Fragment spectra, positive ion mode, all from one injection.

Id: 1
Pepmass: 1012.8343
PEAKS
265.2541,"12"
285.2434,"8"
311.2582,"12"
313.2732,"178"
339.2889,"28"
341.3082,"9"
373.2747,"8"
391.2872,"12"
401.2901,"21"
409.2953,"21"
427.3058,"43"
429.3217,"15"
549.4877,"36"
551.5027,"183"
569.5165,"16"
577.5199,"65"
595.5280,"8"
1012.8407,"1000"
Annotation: No formula scored well. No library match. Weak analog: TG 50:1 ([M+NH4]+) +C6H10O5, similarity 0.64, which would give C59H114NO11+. tR 578 s.

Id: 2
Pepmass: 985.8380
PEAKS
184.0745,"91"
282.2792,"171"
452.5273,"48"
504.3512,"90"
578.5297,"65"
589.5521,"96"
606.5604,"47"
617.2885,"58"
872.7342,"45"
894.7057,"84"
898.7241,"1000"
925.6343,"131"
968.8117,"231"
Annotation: Tentative composition C57H113N2O10+. tR 538 s.

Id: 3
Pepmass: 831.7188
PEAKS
59.0636,"92"
184.0736,"74"
440.4837,"283" C29H62NO+
441.4827,"299"
480.5482,"50" C33H70N+
651.6566,"45" C45H83N2+ (C6H12O6 lost)
689.6339,"57"
689.6592,"43"
690.6490,"1000"
730.6327,"215" C46H84NO5+ (C5H11NO lost)
730.6769,"47"
771.5659,"94"
771.5938,"52"
Annotation: Tentative composition C51H95N2O6+. Another ion of the same compound would help confirm this. tR 578 s.

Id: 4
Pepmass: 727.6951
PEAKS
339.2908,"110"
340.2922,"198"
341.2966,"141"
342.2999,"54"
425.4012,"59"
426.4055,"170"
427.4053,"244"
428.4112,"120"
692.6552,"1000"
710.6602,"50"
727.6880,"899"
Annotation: Precursor loses H2O + NH3 to 692.6552. Formula candidates: C44H91N2O5+, score 0.11. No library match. tR 577 s.

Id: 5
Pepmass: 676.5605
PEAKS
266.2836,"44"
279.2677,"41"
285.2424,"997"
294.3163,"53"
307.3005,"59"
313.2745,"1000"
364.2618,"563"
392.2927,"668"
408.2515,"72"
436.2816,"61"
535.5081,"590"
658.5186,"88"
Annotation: Formula candidates: C38H79NO6P+, score 0.12. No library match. tR 424 s.

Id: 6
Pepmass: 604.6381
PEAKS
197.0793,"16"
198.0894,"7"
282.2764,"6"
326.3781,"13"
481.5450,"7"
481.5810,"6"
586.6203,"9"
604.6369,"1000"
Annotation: Tentative composition C41H82NO+. tR 567 s.

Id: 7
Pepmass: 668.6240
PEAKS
116.1421,"10"
283.2603,"107"
311.2949,"114" C20H39O2+
668.6202,"1000" C41H82NO5+ precursor
Annotation: Tentative composition C41H82NO5+. This scan alone may not settle the call. tR 429 s.

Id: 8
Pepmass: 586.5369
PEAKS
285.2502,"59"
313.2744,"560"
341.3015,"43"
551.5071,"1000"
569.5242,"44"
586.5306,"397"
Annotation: Tentative composition C35H72NO5+. Another ion of the same compound would help confirm this. tR 424 s.

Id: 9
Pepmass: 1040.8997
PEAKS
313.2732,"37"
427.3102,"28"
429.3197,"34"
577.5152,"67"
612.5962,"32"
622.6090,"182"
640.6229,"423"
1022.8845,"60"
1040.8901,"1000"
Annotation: Tentatively CCCCCCCCCCCC=CC(O)C(COC1OC(CO)C(O)C(O)C1OC(=O)CCCCCCCCCCCCCCCCCCCCCCCCC)NC(=O)C(O)CCCCCCCCCCCC or a related isomer (C62H119NO10, [M+H]+). Class: Sphingolipids. The selected precursor is its M+2 isotope peak. tR 591 s.

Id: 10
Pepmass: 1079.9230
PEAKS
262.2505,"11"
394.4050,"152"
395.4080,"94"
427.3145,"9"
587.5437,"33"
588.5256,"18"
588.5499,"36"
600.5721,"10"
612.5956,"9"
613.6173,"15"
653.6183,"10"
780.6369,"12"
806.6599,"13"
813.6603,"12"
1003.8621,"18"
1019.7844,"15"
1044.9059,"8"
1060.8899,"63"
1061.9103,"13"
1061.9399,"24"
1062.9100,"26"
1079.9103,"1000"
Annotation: Tentative composition C64H123N2O10+. Another ion of the same compound would help confirm this. tR 584 s.

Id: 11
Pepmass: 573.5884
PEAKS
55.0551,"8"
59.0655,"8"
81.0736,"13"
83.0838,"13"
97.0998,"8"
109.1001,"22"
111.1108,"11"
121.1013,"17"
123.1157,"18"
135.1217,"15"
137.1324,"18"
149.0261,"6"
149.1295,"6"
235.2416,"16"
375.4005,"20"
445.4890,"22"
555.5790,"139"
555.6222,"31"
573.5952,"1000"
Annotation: Precursor loses H2O to 555.5790. Fragments with one fitting formula: 137.1324 C10H17+, 121.1013 C9H13+, 55.0551 C4H7+. No formula scored well. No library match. tR 546 s.

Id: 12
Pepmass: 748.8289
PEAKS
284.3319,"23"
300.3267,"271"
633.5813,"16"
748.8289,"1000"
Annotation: Formula candidates: C51H106NO+, score 0.71. If C51H106NO+: peaks explained: 300.3267 C19H42NO+, 284.3319 C19H42N+. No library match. tR 748 s.

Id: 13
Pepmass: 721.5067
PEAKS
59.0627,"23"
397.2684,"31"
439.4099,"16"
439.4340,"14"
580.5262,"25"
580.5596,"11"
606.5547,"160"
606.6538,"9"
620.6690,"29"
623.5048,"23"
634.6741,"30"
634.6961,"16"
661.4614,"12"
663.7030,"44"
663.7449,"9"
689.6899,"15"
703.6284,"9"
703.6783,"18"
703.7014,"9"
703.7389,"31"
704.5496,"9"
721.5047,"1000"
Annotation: Tentative composition C44H70N2O4P+. Another ion of the same compound would help confirm this. tR 588 s.

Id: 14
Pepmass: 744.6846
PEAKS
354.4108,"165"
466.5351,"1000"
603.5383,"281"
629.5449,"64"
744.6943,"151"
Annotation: Formula candidates: C48H90NO4+, score 0.63. If C48H90NO4+: fragments: 603.5383 C39H71O4+, 466.5351 C32H68N+, 354.4108 C24H52N+. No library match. tR 558 s.

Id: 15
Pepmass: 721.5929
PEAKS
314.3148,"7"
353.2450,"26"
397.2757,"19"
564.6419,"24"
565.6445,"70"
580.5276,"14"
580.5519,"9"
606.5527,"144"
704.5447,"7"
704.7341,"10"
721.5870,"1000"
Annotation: Tentative composition C49H78NaO2+. Another ion of the same compound would help confirm this. tR 644 s.

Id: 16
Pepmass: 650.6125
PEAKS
250.2537,"44" C17H32N+
262.2537,"254" C18H32N+
602.5750,"47"
602.6025,"43"
614.5911,"223"
632.5969,"1000" C41H78NO3+ (H2O lost)
650.6105,"250" C41H80NO4+ precursor
Annotation: C41H80NO4+; most likely C41H79NO4 as [M+H]+. No structure assigned. tR 455 s.

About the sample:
Organism or sample type: Mus musculus
Sample metadata: material: sciatic nerve; time: 24 weeks of age; strain: C57BL/6; treatment: high-fat diet, diet reversed to control
Study: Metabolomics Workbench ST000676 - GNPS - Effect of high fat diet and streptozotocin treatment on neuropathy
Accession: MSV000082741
